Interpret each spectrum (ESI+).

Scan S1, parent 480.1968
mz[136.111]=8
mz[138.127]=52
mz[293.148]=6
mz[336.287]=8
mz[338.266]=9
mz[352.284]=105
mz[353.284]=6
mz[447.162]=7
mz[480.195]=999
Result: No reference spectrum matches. No formula scored well. By mass alone: 138.127 C9H16N+, 136.111 C9H14N+. Observed at 382 s.

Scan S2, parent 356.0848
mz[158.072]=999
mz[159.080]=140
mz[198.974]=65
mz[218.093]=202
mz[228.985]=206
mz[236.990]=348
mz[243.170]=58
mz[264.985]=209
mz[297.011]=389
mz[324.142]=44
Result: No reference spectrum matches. Tentative formulas, best first: C10H19N3O9P+ 0.31. Precursor loses C3H9N to 297.011. Observed at 272 s.

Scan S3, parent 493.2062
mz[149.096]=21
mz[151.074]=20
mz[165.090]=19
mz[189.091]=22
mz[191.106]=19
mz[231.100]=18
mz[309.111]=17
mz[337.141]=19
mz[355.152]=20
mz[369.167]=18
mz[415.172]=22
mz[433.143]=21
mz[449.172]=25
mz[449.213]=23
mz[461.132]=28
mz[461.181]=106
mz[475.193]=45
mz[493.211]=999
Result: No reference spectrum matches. No formula scored well. By mass alone: 149.096 C10H13O+. Observed at 426 s.

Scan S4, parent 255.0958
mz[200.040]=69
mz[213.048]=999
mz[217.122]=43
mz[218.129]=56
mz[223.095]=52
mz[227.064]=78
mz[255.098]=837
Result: Reads as calcium adduct ion (CaC11H21NOS+). (p = 0.66). Observed at 424 s.

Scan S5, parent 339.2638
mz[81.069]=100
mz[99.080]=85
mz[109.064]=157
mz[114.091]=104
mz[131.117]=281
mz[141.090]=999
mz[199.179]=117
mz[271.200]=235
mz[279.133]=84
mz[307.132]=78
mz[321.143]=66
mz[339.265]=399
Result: Ion C19H35N2O3+, likely [M+H]+ of C19H34N2O3; structure open. (p = 0.83). Observed at 264 s.
Fragment ions: 81.069 C6H9+; 99.080 C6H11O+; 109.064 C7H9O+; 114.091 C6H12NO+; 131.117 C6H15N2O+; 141.090 C8H13O2+; 199.179 C11H23N2O+; 271.200 C14H27N2O3+; 339.265 C19H35N2O3+ precursor

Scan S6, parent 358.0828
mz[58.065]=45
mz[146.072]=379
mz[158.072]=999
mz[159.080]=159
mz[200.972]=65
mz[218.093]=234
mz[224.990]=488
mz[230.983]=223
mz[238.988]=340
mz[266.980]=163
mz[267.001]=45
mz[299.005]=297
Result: Reads as calcium adduct ion (CaC10H24NO8S+). (p = 0.54). Observed at 272 s.

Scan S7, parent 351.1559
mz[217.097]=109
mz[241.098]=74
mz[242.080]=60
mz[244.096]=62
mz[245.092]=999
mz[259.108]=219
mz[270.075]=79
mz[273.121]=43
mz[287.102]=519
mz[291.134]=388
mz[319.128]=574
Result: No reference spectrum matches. No formula scored well. Precursor loses CH4O to 319.128, C2H4O2 to 291.134. Observed at 320 s.

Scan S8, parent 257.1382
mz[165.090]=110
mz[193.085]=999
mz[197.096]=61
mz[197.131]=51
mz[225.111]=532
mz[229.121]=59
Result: Ion C13H21O5+, likely [M+H]+ of C13H20O5; structure open. (p = 0.79). Observed at 445 s.
Fragment ions: 165.090 C10H13O2+; 193.085 C11H13O3+; 225.111 C12H17O4+

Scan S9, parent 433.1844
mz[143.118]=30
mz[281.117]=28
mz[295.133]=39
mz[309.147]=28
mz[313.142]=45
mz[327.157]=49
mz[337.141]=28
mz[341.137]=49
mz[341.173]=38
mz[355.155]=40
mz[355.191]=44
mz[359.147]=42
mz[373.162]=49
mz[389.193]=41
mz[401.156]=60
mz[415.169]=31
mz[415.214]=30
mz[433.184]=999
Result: Ion C23H29O8+, likely [M+H]+ of C23H28O8; structure open. (p = 0.72). Observed at 450 s.
Fragment ions: 281.117 C18H17O3+; 295.133 C19H19O3+; 309.147 C20H21O3+; 313.142 C19H21O4+; 327.157 C20H23O4+; 337.141 C21H21O4+; 341.137 C20H21O5+; 341.173 C21H25O4+; 359.147 C20H23O6+; 373.162 C21H25O6+; 433.184 C23H29O8+ precursor

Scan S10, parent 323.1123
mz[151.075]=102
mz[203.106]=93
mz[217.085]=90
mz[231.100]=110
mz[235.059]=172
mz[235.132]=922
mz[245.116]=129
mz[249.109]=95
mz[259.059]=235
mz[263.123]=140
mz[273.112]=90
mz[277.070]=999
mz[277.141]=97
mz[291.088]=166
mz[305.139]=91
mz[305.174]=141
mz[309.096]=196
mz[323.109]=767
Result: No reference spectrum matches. Tentative formulas, best first: C16H19O7+ 0.77. The first would be C16H18O7 as [M+H]+. If C16H19O7+: peaks explained: 309.096 C15H17O7+, 277.070 C14H13O6+, 259.059 C14H11O5+, 245.116 C15H17O3+, 235.132 C14H19O3+, 235.059 C12H11O5+, 231.100 C14H15O3+, 217.085 C13H13O3+, 203.106 C13H15O2+, 151.075 C9H11O2+. Precursor loses C2H6O to 277.070. Observed at 333 s.

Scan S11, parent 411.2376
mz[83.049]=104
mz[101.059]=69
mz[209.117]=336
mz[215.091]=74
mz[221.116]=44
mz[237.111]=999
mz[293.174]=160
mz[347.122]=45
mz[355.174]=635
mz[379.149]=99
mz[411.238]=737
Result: Ion formula probably C22H35O7+. (p = 0.82). Observed at 435 s.
Fragment ions: 83.049 C5H7O+; 101.059 C5H9O2+; 209.117 C12H17O3+; 215.091 C10H15O5+; 221.116 C13H17O3+; 237.111 C13H17O4+; 293.174 C17H25O4+; 355.174 C18H27O7+; 411.238 C22H35O7+ precursor

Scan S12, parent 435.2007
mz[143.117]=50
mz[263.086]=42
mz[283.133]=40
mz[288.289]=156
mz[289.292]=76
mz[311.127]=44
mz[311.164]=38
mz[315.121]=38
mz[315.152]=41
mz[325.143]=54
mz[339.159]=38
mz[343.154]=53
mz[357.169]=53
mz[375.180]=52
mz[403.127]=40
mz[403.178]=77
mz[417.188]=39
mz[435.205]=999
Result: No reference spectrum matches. No formula scored well. Precursor loses H2O to 417.188. By mass alone: 143.117 C7H15N2O+. Observed at 452 s.

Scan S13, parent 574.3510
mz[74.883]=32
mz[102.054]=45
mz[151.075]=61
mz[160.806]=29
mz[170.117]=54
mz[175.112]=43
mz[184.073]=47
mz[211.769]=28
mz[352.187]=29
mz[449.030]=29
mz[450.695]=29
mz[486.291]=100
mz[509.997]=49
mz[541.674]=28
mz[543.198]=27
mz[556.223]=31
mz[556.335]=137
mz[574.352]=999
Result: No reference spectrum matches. No formula scored well. By mass alone: 170.117 C9H16NO2+, 151.075 C9H11O2+. Observed at 428 s.

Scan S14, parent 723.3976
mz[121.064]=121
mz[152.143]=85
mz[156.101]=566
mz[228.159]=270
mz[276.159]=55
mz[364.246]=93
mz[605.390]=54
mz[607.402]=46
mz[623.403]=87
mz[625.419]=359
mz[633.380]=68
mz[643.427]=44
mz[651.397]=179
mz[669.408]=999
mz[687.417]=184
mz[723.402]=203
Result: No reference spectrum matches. No formula scored well. Precursor loses HCl to 687.417, H3PO4 to 625.419. By mass alone: 156.101 C8H14NO2+, 152.143 C10H18N+, 121.064 C8H9O+. Observed at 419 s.

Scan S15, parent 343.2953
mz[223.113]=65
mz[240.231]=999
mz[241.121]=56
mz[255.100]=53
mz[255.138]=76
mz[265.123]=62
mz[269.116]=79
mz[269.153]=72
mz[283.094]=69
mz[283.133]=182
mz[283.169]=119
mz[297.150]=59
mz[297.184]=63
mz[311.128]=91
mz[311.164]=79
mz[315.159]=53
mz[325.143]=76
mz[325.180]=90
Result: Composition C19H39N2O3+; not identified further. Likely class: Carboxylic acids and derivatives. This scan alone may not settle the call. (p = 0.96). Observed at 450 s.
Fragment ions: 240.231 C15H30NO+

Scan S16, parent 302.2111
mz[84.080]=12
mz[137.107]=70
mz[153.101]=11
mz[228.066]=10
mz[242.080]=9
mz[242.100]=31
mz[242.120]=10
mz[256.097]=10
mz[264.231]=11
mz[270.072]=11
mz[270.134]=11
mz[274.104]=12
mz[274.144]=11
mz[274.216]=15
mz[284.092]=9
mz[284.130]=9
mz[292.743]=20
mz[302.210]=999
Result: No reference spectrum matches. No formula scored well. Precursor loses CO to 274.216. By mass alone: 137.107 C8H13N2+, 84.080 C5H10N+. Observed at 290 s.

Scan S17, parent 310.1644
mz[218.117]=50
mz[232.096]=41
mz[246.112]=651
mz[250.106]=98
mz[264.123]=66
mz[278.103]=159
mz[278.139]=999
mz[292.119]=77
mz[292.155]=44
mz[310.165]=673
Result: Composition C16H24NO5+; not identified further. Observed at 267 s.

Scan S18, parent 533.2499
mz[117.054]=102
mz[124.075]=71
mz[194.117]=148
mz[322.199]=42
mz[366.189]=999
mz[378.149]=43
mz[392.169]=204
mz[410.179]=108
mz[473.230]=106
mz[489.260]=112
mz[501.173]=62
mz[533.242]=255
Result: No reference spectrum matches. No formula scored well. By mass alone: 124.075 C7H10NO+, 117.054 C5H9O3+. Observed at 306 s.

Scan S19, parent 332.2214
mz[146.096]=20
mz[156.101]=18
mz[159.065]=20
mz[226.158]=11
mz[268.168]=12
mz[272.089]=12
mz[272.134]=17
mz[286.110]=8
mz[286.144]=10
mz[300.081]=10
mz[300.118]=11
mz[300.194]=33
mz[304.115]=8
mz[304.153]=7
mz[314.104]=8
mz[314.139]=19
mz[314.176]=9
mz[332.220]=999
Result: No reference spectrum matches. No formula scored well. Precursor loses CH4O to 300.194. By mass alone: 156.101 C8H14NO2+, 146.096 C10H12N+. Observed at 286 s.

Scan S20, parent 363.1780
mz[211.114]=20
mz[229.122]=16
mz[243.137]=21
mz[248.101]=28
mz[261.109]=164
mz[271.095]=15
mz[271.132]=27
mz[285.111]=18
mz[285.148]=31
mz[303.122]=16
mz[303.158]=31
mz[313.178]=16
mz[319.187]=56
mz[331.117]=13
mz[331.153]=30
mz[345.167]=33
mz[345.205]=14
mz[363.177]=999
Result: Ion formula probably C18H28NaO6+. Another ion of the same compound would help confirm this. (p = 0.52). Observed at 488 s.
Fragment ions: 229.122 C15H17O2+; 243.137 C16H19O2+; 248.101 C12H17NaO4+•; 261.109 C13H18NaO4+; 271.132 C17H19O3+; 285.148 C18H21O3+; 303.158 C18H23O4+; 319.187 C17H28NaO4+; 345.167 C18H26NaO5+; 363.177 C18H28NaO6+ precursor

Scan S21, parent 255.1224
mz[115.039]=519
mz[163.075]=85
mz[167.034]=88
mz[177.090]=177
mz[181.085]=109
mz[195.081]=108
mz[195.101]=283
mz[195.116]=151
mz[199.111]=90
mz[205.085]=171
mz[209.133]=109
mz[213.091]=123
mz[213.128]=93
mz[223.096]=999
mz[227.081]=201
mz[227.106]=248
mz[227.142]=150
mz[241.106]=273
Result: Ion formula probably C13H19O5+. This spectrum alone may not be enough to confirm it. (p = 0.71). Observed at 388 s.
Fragment ions: 115.039 C5H7O3+; 163.075 C10H11O2+; 167.034 C8H7O4+; 177.090 C11H13O2+; 181.085 C10H13O3+; 195.101 C11H15O3+; 205.085 C12H13O3+; 223.096 C12H15O4+; 241.106 C12H17O5+

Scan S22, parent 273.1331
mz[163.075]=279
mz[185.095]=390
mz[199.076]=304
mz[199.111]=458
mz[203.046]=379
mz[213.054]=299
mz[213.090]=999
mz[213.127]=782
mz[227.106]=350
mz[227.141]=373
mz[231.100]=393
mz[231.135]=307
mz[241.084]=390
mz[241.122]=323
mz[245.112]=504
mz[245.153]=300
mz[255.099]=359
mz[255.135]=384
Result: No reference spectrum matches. No formula scored well. Observed at 378 s.

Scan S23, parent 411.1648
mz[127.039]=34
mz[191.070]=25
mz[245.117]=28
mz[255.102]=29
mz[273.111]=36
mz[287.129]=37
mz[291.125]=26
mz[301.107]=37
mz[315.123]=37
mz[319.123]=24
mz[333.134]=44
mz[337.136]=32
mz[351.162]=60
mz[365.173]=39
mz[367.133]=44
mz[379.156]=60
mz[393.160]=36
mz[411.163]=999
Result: Ion formula probably C20H27O9+. Observed at 334 s.

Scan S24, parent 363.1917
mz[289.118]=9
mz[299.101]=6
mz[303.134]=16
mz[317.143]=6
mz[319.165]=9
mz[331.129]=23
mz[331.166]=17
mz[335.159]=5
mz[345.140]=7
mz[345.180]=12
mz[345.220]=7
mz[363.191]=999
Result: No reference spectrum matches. No formula scored well. Precursor loses H2O to 345.180, C2H4 to 335.159, CH4O to 331.166. Observed at 269 s.

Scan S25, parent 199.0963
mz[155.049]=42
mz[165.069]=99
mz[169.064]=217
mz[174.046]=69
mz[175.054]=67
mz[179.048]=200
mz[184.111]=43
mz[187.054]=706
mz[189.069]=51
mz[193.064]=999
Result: Ion formula probably C10H15O4+. May be an in-source fragment. Observed at 381 s.

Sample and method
Source given for the study: environmental samples
MS platform: LTQ Orbitrap Elite
Sample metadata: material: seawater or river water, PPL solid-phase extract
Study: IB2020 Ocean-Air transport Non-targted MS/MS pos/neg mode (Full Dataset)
